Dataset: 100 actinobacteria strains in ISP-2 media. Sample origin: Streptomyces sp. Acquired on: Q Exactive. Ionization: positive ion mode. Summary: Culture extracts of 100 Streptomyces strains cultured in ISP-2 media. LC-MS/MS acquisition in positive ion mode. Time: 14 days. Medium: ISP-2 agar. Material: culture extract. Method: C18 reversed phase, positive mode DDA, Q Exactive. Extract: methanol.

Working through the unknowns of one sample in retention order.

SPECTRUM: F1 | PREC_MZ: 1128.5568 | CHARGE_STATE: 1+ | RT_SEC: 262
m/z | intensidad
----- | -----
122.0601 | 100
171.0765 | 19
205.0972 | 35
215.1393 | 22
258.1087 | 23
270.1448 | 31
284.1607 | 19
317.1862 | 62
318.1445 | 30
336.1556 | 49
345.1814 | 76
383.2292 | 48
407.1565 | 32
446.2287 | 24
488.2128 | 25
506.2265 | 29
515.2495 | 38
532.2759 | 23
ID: Fragments with one fitting formula: 171.0765 C7H11N2O3+, 122.0601 C7H8NO+.

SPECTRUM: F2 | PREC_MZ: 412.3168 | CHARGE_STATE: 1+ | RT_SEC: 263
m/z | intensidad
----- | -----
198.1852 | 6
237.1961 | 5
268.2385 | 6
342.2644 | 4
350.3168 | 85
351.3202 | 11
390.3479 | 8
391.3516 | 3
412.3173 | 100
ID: Formula candidates: C22H42N3O4+ (score 0.59, explains 68%). If right, neutral C22H41N3O4, [M+H]+. If C22H42N3O4+: main product ions: 350.3168 C21H40N3O+, 342.2644 C19H36NO4+, 268.2385 C15H30N3O+, 237.1961 C14H25N2O+, 198.1852 C12H24NO+.

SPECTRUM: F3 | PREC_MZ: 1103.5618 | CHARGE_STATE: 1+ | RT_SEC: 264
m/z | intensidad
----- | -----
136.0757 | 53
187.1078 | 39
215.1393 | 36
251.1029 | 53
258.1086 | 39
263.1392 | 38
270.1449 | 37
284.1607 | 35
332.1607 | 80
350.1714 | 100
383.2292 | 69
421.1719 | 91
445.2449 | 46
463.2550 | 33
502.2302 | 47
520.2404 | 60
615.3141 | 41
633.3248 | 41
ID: Fragments with one fitting formula: 136.0757 C8H10NO+. Commonly read as 136.0757 (tyrosine immonium), though other structures fit.

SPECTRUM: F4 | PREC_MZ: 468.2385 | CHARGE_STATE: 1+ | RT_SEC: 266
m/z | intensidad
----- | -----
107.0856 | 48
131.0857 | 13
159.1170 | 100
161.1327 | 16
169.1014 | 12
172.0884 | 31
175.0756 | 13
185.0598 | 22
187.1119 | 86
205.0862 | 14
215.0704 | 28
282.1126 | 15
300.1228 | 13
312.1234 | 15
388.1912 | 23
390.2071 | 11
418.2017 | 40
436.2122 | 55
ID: Ion formula probably C27H34NO6+.
Annotated peaks: 107.0856 = C8H11+ | 131.0857 = C10H11+ | 159.1170 = C12H15+ | 161.1327 = C12H17+ | 169.1014 = C13H13+ | 172.0884 = C12H12O+• | 175.0756 = C11H11O2+ | 185.0598 = C12H9O2+ | 187.1119 = C13H15O+ | 205.0862 = C12H13O3+ | 215.0704 = C13H11O3+ | 282.1126 = C17H16NO3+ | 300.1228 = C17H18NO4+ | 312.1234 = C18H18NO4+ | 388.1912 = C25H26NO3+ (C2H8O3 lost) | 390.2071 = C25H28NO3+ (C2H6O3 lost) | 418.2017 = C26H28NO4+ (CH6O2 lost) | 436.2122 = C26H30NO5+ (CH4O lost)

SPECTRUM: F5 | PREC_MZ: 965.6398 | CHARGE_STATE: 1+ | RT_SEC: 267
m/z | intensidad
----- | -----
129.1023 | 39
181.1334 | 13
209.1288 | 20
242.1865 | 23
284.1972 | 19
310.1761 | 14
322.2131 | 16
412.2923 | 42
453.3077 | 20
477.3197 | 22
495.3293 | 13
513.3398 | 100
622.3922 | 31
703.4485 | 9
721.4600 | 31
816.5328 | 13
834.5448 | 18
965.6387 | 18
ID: Fragments with one fitting formula: 129.1023 C6H13N2O+.

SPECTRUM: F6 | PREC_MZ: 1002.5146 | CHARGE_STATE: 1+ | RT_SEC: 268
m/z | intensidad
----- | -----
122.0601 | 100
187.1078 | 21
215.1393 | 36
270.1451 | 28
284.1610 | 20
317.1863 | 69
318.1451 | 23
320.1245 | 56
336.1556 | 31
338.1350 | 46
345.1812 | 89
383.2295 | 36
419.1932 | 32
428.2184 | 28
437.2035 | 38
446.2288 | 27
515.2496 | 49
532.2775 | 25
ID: Fragments with one fitting formula: 122.0601 C7H8NO+.

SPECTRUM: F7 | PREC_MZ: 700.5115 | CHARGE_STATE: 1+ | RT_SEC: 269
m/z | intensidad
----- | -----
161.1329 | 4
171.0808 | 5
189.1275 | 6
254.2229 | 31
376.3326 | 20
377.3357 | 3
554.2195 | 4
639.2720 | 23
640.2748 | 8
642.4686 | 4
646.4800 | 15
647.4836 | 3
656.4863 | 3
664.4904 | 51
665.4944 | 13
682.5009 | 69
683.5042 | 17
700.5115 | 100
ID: Neutral losses: H2O to 682.5009, 2 H2O to 664.4904, 3 H2O to 646.4800. Fragments with one fitting formula: 161.1329 C12H17+. Formula candidates: C37H70N3O9+ (score 0.11, explains 68%).

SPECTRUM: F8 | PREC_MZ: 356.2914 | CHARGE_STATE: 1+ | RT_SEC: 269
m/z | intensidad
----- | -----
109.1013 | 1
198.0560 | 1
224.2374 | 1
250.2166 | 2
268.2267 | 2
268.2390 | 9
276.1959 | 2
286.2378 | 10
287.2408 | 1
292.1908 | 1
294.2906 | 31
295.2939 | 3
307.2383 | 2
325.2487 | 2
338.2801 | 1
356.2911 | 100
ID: Ion formula probably C19H38N3O3+.
Annotated peaks: 250.2166 = C16H28NO+ | 268.2267 = C16H30NO2+ (C3H8N2O lost) | 268.2390 = C15H30N3O+ (C4H8O2 lost) | 286.2378 = C16H32NO3+ (C3H6N2 lost) | 294.2906 = C18H36N3+ (CH2O3 lost) | 307.2383 = C18H31N2O2+ (CH7NO lost) | 325.2487 = C18H33N2O3+ (CH5N lost) | 338.2801 = C19H36N3O2+ (H2O lost) | 356.2911 = C19H38N3O3+ precursor

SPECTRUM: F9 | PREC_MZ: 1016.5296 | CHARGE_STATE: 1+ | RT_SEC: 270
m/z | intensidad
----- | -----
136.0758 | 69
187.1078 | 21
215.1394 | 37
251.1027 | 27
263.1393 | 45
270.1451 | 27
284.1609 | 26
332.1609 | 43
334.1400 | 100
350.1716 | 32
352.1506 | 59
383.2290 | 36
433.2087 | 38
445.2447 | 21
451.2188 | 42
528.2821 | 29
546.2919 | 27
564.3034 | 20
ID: Fragments with one fitting formula: 136.0758 C8H10NO+. Commonly read as 136.0758 (tyrosine immonium), though other structures fit.

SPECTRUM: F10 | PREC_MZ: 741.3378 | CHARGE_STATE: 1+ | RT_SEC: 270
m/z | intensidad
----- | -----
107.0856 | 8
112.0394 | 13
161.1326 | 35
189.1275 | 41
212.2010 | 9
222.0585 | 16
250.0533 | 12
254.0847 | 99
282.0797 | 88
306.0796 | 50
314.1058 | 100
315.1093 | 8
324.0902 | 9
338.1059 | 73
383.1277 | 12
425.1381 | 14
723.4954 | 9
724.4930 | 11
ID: Fragments with one fitting formula: 161.1326 C12H17+, 112.0394 C5H6NO2+, 107.0856 C8H11+.

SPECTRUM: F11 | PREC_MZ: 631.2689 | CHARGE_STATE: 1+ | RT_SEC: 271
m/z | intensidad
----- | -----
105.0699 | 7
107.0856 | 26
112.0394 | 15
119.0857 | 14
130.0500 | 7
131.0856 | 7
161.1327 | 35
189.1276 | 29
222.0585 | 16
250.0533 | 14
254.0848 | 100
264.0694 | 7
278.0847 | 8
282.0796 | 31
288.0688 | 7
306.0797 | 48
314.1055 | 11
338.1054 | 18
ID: Fragments with one fitting formula: 161.1327 C12H17+, 131.0856 C10H11+, 130.0500 C5H8NO3+, 119.0857 C9H11+, 112.0394 C5H6NO2+, 107.0856 C8H11+, 105.0699 C8H9+. Formula candidates: C32H43N2O9S+ (score 0.27, explains 100%).

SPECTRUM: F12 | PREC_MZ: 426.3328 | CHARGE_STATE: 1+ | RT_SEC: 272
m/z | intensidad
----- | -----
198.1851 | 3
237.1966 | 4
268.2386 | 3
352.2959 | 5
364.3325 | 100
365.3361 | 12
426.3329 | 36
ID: Formula candidates: C23H44N3O4+ (score 0.81, explains 83%). If right, neutral C23H43N3O4, [M+H]+. If C23H44N3O4+: assigned ions: 364.3325 C22H42N3O+, 352.2959 C20H38N3O2+, 237.1966 C14H25N2O+.

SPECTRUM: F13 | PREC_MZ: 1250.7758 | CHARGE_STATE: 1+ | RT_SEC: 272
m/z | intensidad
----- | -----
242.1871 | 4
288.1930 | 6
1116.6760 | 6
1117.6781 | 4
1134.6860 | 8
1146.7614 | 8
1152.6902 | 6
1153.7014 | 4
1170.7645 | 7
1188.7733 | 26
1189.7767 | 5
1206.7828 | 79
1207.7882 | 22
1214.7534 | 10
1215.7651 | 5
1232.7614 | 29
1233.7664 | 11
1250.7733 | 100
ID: Ion formula probably C62H112N3O22+. Another ion of the same compound would help confirm this.
Annotated peaks: 242.1871 = C12H24N3O2+ | 1117.6781 = C60H97N2O17+ | 1146.7614 = C59H108N3O18+ | 1152.6902 = C57H102NO22+ (C5H10N2 lost) | 1153.7014 = C60H101N2O19+ (C2H11NO3 lost) | 1170.7645 = C61H108N3O18+ (CH4O4 lost) | 1188.7733 = C61H110N3O19+ (CH2O3 lost) | 1206.7828 = C61H112N3O20+ (CO2 lost) | 1214.7534 = C62H108N3O20+ (2 H2O lost) | 1232.7614 = C62H110N3O21+ (H2O lost) | 1250.7733 = C62H112N3O22+ precursor

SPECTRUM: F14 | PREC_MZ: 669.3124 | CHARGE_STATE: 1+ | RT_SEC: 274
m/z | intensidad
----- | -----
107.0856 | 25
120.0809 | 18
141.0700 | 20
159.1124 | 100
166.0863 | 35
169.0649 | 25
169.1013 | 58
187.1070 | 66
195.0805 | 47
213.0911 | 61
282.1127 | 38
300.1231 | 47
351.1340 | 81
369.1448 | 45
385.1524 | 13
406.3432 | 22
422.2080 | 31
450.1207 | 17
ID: Fragments with one fitting formula: 169.1013 C13H13+, 166.0863 C9H12NO2+, 159.1124 C7H15N2O2+, 141.0700 C11H9+, 120.0809 C8H10N+, 107.0856 C8H11+. Commonly read as 120.0809 (phenylalanine immonium), though other structures fit.

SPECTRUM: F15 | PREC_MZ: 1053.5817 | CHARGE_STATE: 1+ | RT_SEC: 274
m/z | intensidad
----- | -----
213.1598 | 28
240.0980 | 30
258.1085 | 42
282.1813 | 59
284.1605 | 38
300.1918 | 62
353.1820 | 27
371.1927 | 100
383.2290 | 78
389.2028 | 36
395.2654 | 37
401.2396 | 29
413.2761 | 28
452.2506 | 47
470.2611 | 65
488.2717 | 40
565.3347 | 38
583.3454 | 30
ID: Unknown.
